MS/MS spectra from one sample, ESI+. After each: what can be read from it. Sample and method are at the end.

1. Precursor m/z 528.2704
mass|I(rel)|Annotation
72.0814|142|C4H10N+
112.1123|14|
129.1384|23|
145.0285|44|C9H5O2+
155.1181|19|
172.1437|32|
175.0389|128|C10H7O3+
177.0546|631|C10H9O3+
207.0651|962|C11H11O4+
233.1293|30|
234.1124|420|C13H16NO3+
248.1283|38|
251.1387|97|C13H19N2O3+
263.1383|38|
264.1228|469|C14H18NO4+
278.1386|33|
281.1496|79|C14H21N2O4+
304.2025|80|C17H26N3O2+
305.1861|186|C17H25N2O3+
322.2122|910|C17H28N3O3+
334.2126|110|C18H28N3O3+
335.1956|132|C18H27N2O4+
348.1921|20|
352.2229|775|C18H30N3O4+
378.1994|20|
510.2609|19|
511.2441|56|C28H35N2O7+
528.2700|999|precursor
Call: [M+H]+ of C28H37N3O7; a weak lead is COc1cc(C=CC(=O)N(CCCCN)CCCNC(=O)C=Cc2cc(OC)c(O)c(OC)c2)ccc1O or something close to it. Confidence 0.53. Retention 4.3 min.
Candidates for C28H37N3O7 [M+H]+, with the chance of each: COc1cc(C=CC(=O)N(CCCCN)CCCNC(=O)C=Cc2cc(OC)c(O)c(OC)c2)ccc1O, p=0.24; COc1cc(C=CC(=O)NCCCCNCCCNC(=O)C=Cc2cc(OC)c(O)c(OC)c2)ccc1O, p=0.14; COc1cc(C=CC(=O)NCCCCN(CCCN)C(=O)C=Cc2cc(OC)c(O)c(OC)c2)ccc1O, p=0.09; COc1cc(C=CC(=O)NCCCNCCCCNC(=O)C=Cc2cc(OC)c(O)c(OC)c2)ccc1O, p=0.06; COc1cc(C=CC(=O)NCCCN(CCCCN)C(=O)C=Cc2cc(OC)c(O)c(OC)c2)ccc1O, p=0.06; something else, p=0.41

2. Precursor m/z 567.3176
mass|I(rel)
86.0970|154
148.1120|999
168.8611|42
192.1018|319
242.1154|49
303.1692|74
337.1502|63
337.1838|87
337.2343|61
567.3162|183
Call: Fragments with one fitting formula: 148.1120 C10H14N+, 86.0970 C5H12N+. Retention 4.1 min.

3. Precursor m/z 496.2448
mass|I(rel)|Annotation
72.0814|23|C4H10N+
153.1013|12|
155.1182|81|C8H15N2O+
172.1444|218|C8H18N3O+
198.1235|27|C9H16N3O2+
206.1172|33|C12H16NO2+
258.3249|13|
265.0852|11|
274.1087|17|
293.0808|56|C18H13O4+
297.1130|10|
307.0958|99|C19H15O4+
317.3331|11|
325.1069|528|C19H17O5+
337.1583|26|C25H21O+
337.1943|14|
345.1806|23|C19H25N2O4+
408.1420|22|
479.2188|19|
496.2439|999|precursor
Call: Likely formula C27H33N3O6 ([M+H]+, ion C27H34N3O6+). Confidence 0.85. Retention 4.1 min.
Candidates for C27H33N3O6 [M+H]+, with the chance of each: COc1cc2cc(OC)c1C=CC(=O)NCCCCNCCCNC(=O)C=Cc1ccc(O)c(c1)O2, p=0.15; COc1ccc2cc1Oc1cc(cc(OC)c1O)C=CC(=O)NCCCCNCCCNC(=O)C=C2, p=0.13; COc1c2ccc(c1OC)Oc1cc(ccc1O)C=CC(=O)NCCCNCCCCNC(=O)C=C2, p=0.04; something else, p=0.68

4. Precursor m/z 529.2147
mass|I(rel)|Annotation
59.0293|17|
63.8835|16|
82.8859|23|
85.0291|25|
191.0811|22|
216.0774|115|C11H10N3O2+
229.9667|23|
250.1890|20|
307.1289|438|C15H19N2O5+
337.1594|46|C13H25N2O8+
337.1932|24|
350.1344|999|C16H20N3O6+
428.9455|19|
435.1805|23|
512.1873|572|C22H30N3O11+
Call: Likely formula C22H29N3O11 ([M+NH4]+, ion C22H33N4O11+). Confidence 0.89. Retention 4.4 min.

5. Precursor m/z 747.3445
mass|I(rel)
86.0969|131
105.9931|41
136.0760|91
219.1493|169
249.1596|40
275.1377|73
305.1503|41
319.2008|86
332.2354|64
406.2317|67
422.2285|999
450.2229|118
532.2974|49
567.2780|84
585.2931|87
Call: Fragments with one fitting formula: 136.0760 C8H10NO+, 86.0969 C5H12N+. Retention 4.0 min.

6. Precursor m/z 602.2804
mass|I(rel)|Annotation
85.1100|42|
163.0748|212|C10H11O2+
167.0702|999|C9H11O3+
177.0920|52|C11H13O2+
179.0704|117|C10H11O3+
181.0865|74|C10H13O3+
193.0861|334|C11H13O3+
212.0967|41|
228.1792|47|
233.1179|83|C14H17O3+
237.1111|49|
321.1270|43|C24H17O+
323.1265|83|C20H19O4+
337.1646|51|C18H25O6+
355.1537|273|
387.1798|173|
405.1910|375|C22H29O7+
Call: [M+NH4]+ of C28H40O13; a weak lead is COc1cc(CC(CO)C(COC2OC(CO)C(O)C(O)C2O)Cc2cc(OC)c(O)c(OC)c2)cc(OC)c1O or something close to it. Likely class: Lignan glycosides. Confidence 0.51. Retention 4.2 min.
Candidates for C28H40O13 [M+NH4]+, with the chance of each: COc1cc(CC(CO)C(COC2OC(CO)C(O)C(O)C2O)Cc2cc(OC)c(O)c(OC)c2)cc(OC)c1O, p=0.23; COCC(Cc1cc(OC)c(O)c(OC)c1)C(COC1OC(CO)C(O)C(O)C1O)Cc1cc(O)c(O)c(OC)c1, p=0.04; COc1cc(CC(CO)C(CO)Cc2cc(OC)c(OC3OC(CO)C(O)C(O)C3O)c(OC)c2)cc(OC)c1O, p=0.03; something else, p=0.70

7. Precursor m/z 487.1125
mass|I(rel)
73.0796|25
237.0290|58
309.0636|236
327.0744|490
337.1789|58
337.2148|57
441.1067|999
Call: Likely metal adduct ion. Confidence 0.55. Retention 3.8 min.

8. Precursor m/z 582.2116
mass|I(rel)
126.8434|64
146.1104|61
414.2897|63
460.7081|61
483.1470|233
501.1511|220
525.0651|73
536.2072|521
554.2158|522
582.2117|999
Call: Neutral losses: CO to 554.2158, CH2O2 to 536.2072. Retention 4.4 min.

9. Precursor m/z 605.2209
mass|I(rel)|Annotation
73.0185|36|
122.0365|38|C7H6O2+•
138.8383|37|
162.1632|41|
176.1970|53|
337.1436|86|C21H21O4+
337.1808|106|C22H25O3+
370.3331|47|
443.1682|133|C22H28NaO8+
605.2208|999|precursor
Call: Tentative composition C28H38NaO13+. Confidence 0.84. Retention 4.4 min.

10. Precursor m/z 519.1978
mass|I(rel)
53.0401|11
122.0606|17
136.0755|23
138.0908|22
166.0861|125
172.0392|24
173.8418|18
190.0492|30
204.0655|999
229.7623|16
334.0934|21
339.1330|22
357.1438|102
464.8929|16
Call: Neutral losses: C6H10O5 to 357.1438. Tentative formulas, best first: C25H31N2O10+ (85% of fragment height). Retention 4.5 min.

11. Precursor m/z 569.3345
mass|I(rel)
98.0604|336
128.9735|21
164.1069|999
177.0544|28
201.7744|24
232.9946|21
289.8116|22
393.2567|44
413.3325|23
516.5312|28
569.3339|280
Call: Fragments with one fitting formula: 98.0604 C5H8NO+. Tentative formulas, best first: C29H50N2O7P+ (84% of fragment height). Retention 4.4 min.

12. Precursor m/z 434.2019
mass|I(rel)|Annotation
57.0342|36|
71.0498|463|C4H7O+
75.0447|55|C3H7O2+
83.0496|47|C5H7O+
85.0289|999|C4H5O2+
87.0445|16|
91.0547|153|C7H7+
97.0287|58|C5H5O2+
101.0601|13|
103.0392|19|
111.0442|67|C6H7O2+
127.0390|44|C6H7O3+
129.0546|823|C6H9O3+
133.0648|37|
145.0495|51|C6H9O4+
145.0650|18|
146.0810|21|
147.0650|350|C6H11O4+
163.0596|14|
164.0914|123|C6H14NO4+
175.0750|36|
201.1634|17|
209.1541|54|C13H21O2+
217.0863|15|
235.0968|11|
255.0857|39|
273.0980|20|
309.1171|28|
Call: [M+NH4]+ of C19H28O10; a weak lead is CC1OC(OC2C(OCc3ccccc3)OC(CO)C(O)C2O)C(O)C(O)C1O or something close to it. Likely class: Organooxygen compounds. Confidence 0.52. Retention 3.9 min.
Candidates for C19H28O10 [M+NH4]+, with the chance of each: hydrangeifolin I, CC1OC(OCC2OC(OCc3ccccc3)C(O)C(O)C2O)C(O)C(O)C1O, p=0.15; CC1OC(OC2C(OCc3ccccc3)OC(CO)C(O)C2O)C(O)C(O)C1O, p=0.12; something else, p=0.73

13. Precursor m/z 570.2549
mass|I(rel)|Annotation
82.9120|27|
103.0761|26|
151.0759|31|
164.1070|44|C10H14NO+
167.0703|125|C9H11O3+
171.0841|29|
177.0915|34|
181.0857|302|C10H13O3+
189.0909|267|C12H13O2+
190.0424|33|
207.1009|90|C12H15O3+
219.1012|412|C13H15O3+
285.1113|83|C17H17O4+
311.1293|35|
315.1220|74|C18H19O5+
317.1370|195|C18H21O5+
331.1544|45|C19H23O5+
343.1538|263|C20H23O5+
361.1641|999|C20H25O6+
458.8119|36|
Call: [M+NH4]+ of C27H36O12; a weak lead is COc1cc(C2Oc3c(OC)cc(CCCO)cc3C2COC2OC(CO)C(O)C(O)C2O)cc(OC)c1O or something close to it. Likely class: 2-arylbenzofuran flavonoids. Confidence 0.52. Retention 4.4 min.

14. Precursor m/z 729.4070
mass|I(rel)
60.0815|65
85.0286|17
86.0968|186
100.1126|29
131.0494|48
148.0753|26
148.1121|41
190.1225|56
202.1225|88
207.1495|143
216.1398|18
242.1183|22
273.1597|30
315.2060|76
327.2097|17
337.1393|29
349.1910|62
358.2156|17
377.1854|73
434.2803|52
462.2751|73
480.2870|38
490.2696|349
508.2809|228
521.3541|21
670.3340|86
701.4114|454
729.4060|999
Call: Neutral losses: CO to 701.4114, C3H9N to 670.3340. Fragments with one fitting formula: 148.1121 C10H14N+, 100.1126 C6H14N+, 86.0968 C5H12N+, 60.0815 C3H10N+. Retention 4.5 min.

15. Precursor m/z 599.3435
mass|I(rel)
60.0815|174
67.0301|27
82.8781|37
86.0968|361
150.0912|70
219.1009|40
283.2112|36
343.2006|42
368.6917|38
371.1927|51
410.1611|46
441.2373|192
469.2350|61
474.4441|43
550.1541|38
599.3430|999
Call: Fragments with one fitting formula: 86.0968 C5H12N+, 60.0815 C3H10N+. Retention 4.4 min.

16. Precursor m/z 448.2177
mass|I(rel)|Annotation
57.0343|37|
71.0498|445|C4H7O+
75.0446|50|C3H7O2+
83.0497|51|C5H7O+
85.0289|999|C4H5O2+
87.0446|20|
97.0289|33|
99.0444|12|
103.0392|17|
105.0703|16|
111.0443|55|C6H7O2+
127.0391|77|C6H7O3+
129.0547|760|C6H9O3+
145.0495|119|C6H9O4+
146.0811|18|
147.0651|316|C6H11O4+
163.0600|36|
164.0916|104|C6H14NO4+
215.1067|10|
237.0752|10|
255.0858|30|
273.0977|17|
285.1328|11|
309.1179|23|
Call: [M+NH4]+ of C20H30O10; a weak lead is CC1OC(OC2C(O)C(CO)OC(OCCc3ccccc3)C2O)C(O)C(O)C1O or something close to it. Likely class: Organooxygen compounds. Confidence 0.52. Retention 4.3 min.
Candidates for C20H30O10 [M+NH4]+, with the chance of each: 2-Phenylethyl D-rutinoside, CC1OC(OCC2OC(OCCc3ccccc3)C(O)C(O)C2O)C(O)C(O)C1O, p=0.30; CC1OC(OC2C(O)C(CO)OC(OCCc3ccccc3)C2O)C(O)C(O)C1O, p=0.05; CC1OC(OC2C(OCCc3ccccc3)OC(CO)C(O)C2O)C(O)C(O)C1O, p=0.04; something else, p=0.61

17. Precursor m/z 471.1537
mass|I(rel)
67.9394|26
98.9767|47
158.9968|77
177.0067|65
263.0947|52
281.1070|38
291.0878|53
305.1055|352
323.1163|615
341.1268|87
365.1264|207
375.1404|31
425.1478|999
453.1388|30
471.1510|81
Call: Neutral losses: CH2O2 to 425.1478. Tentative formulas, best first: C19H27N4O8S+ (90% of fragment height). Retention 3.9 min.

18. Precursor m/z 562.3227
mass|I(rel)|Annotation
133.1012|613|C10H13+
137.0959|271|C9H13O+
149.1326|63|C11H17+
167.8397|46|
191.1431|999|C13H19O+
209.1534|307|C13H21O2+
259.2662|43|
289.3170|45|
337.1301|82|
337.1652|89|
351.1077|43|
364.9995|47|
464.0281|54|
562.3264|70|precursor
Call: Tentative composition C27H48NO11+. This ion alone may not settle the call. Confidence 0.60. Retention 4.5 min.

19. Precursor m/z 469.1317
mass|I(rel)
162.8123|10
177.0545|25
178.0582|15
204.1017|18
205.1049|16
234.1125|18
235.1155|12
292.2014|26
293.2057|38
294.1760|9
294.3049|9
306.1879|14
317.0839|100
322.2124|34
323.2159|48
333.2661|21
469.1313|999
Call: Tentative composition C19H26NaO12+. A better scan would help confirm this. Retention 4.1 min.

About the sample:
Species: Aglaonema commutatum
Mass spectrometer: Orbitrap Fusion
Setting: botanical garden, adult live plants
Material: stem
Dataset: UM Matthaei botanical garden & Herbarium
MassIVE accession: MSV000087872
